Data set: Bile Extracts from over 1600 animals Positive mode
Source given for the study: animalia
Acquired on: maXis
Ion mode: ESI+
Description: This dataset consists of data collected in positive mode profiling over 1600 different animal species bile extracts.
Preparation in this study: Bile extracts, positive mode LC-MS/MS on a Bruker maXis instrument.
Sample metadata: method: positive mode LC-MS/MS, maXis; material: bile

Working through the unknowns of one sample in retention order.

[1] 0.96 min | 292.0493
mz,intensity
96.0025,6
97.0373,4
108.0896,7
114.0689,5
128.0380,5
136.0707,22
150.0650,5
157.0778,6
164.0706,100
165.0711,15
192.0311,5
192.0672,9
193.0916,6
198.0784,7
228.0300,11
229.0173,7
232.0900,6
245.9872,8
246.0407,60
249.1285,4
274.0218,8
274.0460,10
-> Probably not a sample metabolite as such: calcium adduct ion, CaC12H14NO5+. (p = 0.57)

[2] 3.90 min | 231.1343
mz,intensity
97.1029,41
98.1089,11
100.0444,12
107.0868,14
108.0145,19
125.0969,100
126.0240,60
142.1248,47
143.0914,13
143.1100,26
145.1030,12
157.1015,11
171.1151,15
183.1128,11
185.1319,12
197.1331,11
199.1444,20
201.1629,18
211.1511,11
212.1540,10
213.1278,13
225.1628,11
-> Losses from the precursor: C2H4O2 to 171.1151. Fragments with one fitting formula: 97.1029 C7H13+. Formula: undetermined. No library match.

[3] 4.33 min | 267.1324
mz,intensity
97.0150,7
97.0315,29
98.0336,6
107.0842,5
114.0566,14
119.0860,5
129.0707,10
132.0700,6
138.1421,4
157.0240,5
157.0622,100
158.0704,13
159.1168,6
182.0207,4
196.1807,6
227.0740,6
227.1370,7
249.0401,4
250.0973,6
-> Fragments with one fitting formula: 129.0707 C10H9+, 114.0566 C5H8NO2+. Ranked ion formulas (unconfirmed): C13H19N2O4+ 0.16. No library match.

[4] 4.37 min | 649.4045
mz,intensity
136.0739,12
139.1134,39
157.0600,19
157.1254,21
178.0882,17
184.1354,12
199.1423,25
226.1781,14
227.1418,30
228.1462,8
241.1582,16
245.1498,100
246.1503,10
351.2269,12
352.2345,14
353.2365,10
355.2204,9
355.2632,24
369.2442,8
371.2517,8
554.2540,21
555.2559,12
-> Fragments with one fitting formula: 139.1134 C9H15O+. Formula: undetermined. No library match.

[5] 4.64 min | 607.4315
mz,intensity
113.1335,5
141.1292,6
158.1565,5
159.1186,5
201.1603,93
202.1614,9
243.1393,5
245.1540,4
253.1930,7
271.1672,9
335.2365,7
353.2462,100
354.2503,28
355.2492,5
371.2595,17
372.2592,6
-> Fragments with one fitting formula: 141.1292 C9H17O+, 113.1335 C8H17+. Ranked ion formulas (unconfirmed): C34H59N2O7+ 0.10. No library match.

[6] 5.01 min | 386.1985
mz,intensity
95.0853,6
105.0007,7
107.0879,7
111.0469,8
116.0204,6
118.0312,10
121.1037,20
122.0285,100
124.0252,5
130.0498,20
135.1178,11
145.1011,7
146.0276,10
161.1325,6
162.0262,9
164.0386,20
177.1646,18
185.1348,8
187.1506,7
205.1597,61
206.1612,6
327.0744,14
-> Ion C19H32NO5S+, likely [M+H]+ of C19H31NO5S; structure open. Likely class: Carboxylic acids and derivatives. (p = 0.75).
Assigned peaks: 205.1597 C14H21O+; 187.1506 C11H23S+; 185.1348 C11H21S+; 177.1646 C13H21+; 164.0386 C5H10NO3S+; 161.1325 C12H17+; 146.0276 C5H8NO2S+; 145.1011 C11H13+; 135.1178 C10H15+; 130.0498 C5H8NO3+; 124.0252 C2H6NO5+; 122.0285 C3H8NO2S+; 118.0312 C4H8NOS+; 105.0007 C3H5O2S+; 95.0853 C7H11+

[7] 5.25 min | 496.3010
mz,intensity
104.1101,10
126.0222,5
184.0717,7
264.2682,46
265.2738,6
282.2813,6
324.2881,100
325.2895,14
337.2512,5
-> Ranked ion formulas (unconfirmed): C25H42N3O7+ 0.09. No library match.

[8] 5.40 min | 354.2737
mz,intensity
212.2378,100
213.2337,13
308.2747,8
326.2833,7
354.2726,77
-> Ranked ion formulas (unconfirmed): C19H36N3O3+ 0.33. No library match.

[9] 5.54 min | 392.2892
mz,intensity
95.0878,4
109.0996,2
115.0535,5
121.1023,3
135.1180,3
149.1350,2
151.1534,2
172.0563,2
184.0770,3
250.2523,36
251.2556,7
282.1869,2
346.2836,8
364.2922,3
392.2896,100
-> Losses from the precursor: CH2O2 to 346.2836. Ranked ion formulas (unconfirmed): C22H38N3O3+ 0.75. Top candidate: [M+H]+ of C22H37N3O3. Assuming C22H38N3O3+: fragments: 346.2836 C21H36N3O+, 282.1869 C19H24NO+, 250.2523 C17H32N+, 184.0770 C12H10NO+, 135.1180 C10H15+, 121.1023 C9H13+, 115.0535 C9H7+. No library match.

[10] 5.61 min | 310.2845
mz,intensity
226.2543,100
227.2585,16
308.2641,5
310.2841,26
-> Ranked ion formulas (unconfirmed): C18H36N3O+ 0.26. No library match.

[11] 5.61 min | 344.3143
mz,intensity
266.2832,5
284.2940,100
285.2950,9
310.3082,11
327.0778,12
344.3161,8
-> Losses from the precursor: C2H4O2 to 284.2940. Ranked ion formulas (unconfirmed): C20H42NO3+ 0.52. Assuming C20H42NO3+: fragments: 284.2940 C18H38NO+, 266.2832 C18H36N+. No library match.

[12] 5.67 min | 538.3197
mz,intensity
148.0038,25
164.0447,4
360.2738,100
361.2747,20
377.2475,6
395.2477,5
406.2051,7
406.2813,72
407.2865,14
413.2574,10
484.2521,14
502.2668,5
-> Losses from the precursor: C5H8O4 to 406.2813. Ranked ion formulas (unconfirmed): C29H48NO6S+ 0.27. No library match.

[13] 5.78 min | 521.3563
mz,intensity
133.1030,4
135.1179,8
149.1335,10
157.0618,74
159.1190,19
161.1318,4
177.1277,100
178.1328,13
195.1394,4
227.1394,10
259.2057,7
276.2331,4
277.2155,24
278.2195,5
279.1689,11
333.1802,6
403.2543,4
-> Fragments with one fitting formula: 149.1335 C11H17+, 135.1179 C10H15+. Ranked ion formulas (unconfirmed): C29H49N2O6+ 0.29. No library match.

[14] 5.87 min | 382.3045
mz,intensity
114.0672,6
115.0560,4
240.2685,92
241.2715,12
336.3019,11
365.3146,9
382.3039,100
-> Losses from the precursor: CH2O2 to 336.3019. Ranked ion formulas (unconfirmed): C21H40N3O3+ 0.91. Top candidate: [M+H]+ of C21H39N3O3. Assuming C21H40N3O3+: main product ions: 336.3019 C20H38N3O+, 240.2685 C16H34N+, 115.0560 C9H7+, 114.0672 C4H8N3O+. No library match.

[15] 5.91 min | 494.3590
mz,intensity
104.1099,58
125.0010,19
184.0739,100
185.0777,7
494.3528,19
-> Likely the lipid LPC O-17:1 (C25H52NO6P, [M+H]+). (p = 0.87).
Assigned peaks: 184.0739 C5H15NO4P+; 125.0010 C2H6O4P+

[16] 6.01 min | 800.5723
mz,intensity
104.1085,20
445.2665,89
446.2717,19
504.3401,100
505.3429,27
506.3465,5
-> Ion formula probably C44H83NO9P+.

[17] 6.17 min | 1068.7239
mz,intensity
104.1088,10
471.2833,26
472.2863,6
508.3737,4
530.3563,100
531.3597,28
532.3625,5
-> Ion formula probably C58H106N3O10S2+. This ion alone may not settle the call. Some main peaks are unassigned, so the spectrum may be mixed.

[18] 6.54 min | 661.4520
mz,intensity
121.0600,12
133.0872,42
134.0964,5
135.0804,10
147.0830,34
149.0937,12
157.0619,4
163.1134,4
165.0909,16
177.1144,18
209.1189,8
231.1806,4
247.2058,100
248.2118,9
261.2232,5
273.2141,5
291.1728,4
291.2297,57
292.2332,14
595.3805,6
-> Tentatively CCCCCCCCCc1ccc(OCCOCCOCCOCCOCCOCCOCCOCCOCCOCCO)cc1 or a related isomer (C35H64O11, [M+H]+). (p = 0.51).
Structure candidates for C35H64O11 [M+H]+, most likely first: CCCCCCCCCc1ccc(OCCOCCOCCOCCOCCOCCOCCOCCOCCOCCO)cc1: 0.41; CCCCCCCCCc1ccccc1OCCOCCOCCOCCOCCOCCOCCOCCOCCOCCO: 0.04; other: 0.55
Assigned peaks: 595.3805 C33H55O9+ (C2H10O2 lost); 291.2297 C19H31O2+; 291.1728 C21H23O+; 261.2232 C18H29O+; 247.2058 C17H27O+; 209.1189 C12H17O3+; 165.0909 C10H13O2+; 163.1134 C11H15O+; 135.0804 C9H11O+; 133.0872 C6H13O3+

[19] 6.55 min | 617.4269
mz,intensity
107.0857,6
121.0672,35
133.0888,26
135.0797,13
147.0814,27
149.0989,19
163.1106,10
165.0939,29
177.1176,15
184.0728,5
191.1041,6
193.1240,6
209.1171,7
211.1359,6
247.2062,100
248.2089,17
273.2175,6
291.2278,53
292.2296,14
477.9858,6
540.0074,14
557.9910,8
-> Composition C33H61O10+; not identified further. This ion alone may not settle the call. Some main peaks are unassigned, so the spectrum may be mixed.

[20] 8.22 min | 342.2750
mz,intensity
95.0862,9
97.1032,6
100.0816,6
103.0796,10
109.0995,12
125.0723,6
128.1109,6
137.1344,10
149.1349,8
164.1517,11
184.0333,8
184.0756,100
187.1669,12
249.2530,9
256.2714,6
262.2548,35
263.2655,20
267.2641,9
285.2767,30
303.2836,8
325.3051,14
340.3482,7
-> Fragments with one fitting formula: 125.0723 C6H9N2O+, 95.0862 C7H11+. Ranked ion formulas (unconfirmed): C18H36N3O3+ 0.09. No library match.

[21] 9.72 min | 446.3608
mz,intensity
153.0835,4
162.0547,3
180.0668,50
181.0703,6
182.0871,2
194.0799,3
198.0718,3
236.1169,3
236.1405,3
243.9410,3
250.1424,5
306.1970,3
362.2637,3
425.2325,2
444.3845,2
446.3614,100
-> Ion formula probably C28H48NO3+. This scan alone may not settle the call. (p = 0.74).
Assigned peaks: 446.3614 precursor; 250.1424 C14H20NO3+; 194.0799 C10H12NO3+; 180.0668 C9H10NO3+; 162.0547 C9H8NO2+
